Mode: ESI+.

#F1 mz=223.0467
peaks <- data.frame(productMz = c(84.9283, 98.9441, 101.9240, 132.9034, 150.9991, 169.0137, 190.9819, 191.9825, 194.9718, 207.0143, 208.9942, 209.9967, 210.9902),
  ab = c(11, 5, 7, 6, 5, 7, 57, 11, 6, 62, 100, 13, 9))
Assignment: Likely inorganic or metal-containing ion. A better scan would help confirm this. Confidence 0.55. Observed at 3.0 min.

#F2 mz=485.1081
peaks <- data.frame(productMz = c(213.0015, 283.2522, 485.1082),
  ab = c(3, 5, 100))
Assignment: Best ion formula, uncertain: C22H22NaO11+. A better scan would help confirm this. Observed at 6.4 min.

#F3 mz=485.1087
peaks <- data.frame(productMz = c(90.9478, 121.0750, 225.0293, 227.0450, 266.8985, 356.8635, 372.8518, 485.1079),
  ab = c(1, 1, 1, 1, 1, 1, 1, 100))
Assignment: Best ion formula, uncertain: C22H22NaO11+. A better scan would help confirm this. Observed at 6.4 min.

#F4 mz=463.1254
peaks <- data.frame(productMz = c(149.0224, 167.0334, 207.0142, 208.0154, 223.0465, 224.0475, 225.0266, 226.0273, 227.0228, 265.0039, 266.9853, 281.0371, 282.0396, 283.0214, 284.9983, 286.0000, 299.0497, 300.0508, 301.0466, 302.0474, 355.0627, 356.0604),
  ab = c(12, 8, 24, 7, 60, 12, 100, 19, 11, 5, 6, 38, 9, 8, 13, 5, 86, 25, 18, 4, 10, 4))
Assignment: Candidate ion formulas, none certain: C16H24N4O10P+ (100% of fragment height). Observed at 6.4 min.

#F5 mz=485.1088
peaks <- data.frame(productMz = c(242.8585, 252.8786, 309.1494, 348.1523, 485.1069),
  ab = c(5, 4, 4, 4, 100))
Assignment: Best ion formula, uncertain: C22H22NaO11+. A better scan would help confirm this. Observed at 6.5 min.

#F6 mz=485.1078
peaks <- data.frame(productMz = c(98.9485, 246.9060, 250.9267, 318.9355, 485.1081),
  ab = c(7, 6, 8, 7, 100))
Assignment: Best ion formula, uncertain: C22H22NaO11+. A better scan would help confirm this. Observed at 6.5 min.

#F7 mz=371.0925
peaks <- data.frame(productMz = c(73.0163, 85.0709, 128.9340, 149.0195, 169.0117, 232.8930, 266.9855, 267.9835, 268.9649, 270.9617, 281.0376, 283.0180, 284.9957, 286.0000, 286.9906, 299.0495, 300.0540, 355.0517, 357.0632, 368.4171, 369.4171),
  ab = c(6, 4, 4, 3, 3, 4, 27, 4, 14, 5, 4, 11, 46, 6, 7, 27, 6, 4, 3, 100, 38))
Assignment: Likely iron adduct ion: FeC14H23N2O6+. A better scan would help confirm this. Confidence 0.73. Observed at 7.2 min.

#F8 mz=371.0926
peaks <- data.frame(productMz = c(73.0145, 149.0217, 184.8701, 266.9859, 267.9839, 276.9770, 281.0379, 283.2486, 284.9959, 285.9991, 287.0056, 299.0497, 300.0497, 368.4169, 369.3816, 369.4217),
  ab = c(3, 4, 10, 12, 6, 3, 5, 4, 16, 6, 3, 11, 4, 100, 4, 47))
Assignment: Likely iron adduct ion: FeC14H23N2O6+. Confidence 0.75. Observed at 7.2 min.

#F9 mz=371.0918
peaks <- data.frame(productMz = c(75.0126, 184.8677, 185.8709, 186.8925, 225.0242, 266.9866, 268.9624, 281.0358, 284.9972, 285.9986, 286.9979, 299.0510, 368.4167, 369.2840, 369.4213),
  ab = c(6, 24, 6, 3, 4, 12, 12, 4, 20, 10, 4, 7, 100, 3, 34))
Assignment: Likely iron adduct ion: FeC14H23N2O6+. Confidence 0.75. Observed at 7.8 min.

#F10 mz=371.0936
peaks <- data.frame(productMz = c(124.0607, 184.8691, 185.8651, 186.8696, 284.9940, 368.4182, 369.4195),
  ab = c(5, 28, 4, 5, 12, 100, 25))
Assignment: Likely iron adduct ion: FeC14H23N2O6+. A better scan would help confirm this. Confidence 0.73. Observed at 7.8 min.

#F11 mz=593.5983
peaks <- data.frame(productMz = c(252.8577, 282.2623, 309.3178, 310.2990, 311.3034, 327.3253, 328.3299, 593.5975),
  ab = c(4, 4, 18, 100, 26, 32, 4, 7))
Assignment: Candidate ion formulas, none certain: C38H77N2O2+ (49% of fragment height). Observed at 9.2 min.

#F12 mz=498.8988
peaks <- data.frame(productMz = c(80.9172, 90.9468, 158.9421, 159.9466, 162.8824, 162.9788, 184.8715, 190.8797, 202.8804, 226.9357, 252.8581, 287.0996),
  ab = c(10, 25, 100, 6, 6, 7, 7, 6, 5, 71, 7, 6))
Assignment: Likely inorganic or metal-containing ion. Confidence 0.80. Observed at 9.6 min.

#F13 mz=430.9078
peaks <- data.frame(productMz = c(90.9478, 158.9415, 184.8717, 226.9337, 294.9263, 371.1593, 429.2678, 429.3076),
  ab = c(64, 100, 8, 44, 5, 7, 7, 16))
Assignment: Likely inorganic or metal-containing ion. Confidence 0.80. Observed at 9.7 min.

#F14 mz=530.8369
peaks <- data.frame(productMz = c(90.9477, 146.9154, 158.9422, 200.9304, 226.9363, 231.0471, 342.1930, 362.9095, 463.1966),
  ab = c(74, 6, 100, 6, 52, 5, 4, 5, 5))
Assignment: Likely inorganic or metal-containing ion. Confidence 0.80. Observed at 9.7 min.

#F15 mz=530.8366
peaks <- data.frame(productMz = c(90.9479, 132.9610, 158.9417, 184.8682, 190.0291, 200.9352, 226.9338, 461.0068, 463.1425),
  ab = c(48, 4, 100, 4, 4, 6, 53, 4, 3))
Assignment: Likely inorganic or metal-containing ion. Confidence 0.80. Observed at 9.7 min.

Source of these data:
Study organism: Rivulariaceae
Instrument: maXis
Study design: Extracts and solid-phase extraction (SPE) fractions of cyanobacteria (Rivulariaceae) were analysed by LC-MS/MS for molecular networking. The runs include crude extracts, SPE fractions, methanol blanks and QC samples; no treatment comparison is designed.
Method: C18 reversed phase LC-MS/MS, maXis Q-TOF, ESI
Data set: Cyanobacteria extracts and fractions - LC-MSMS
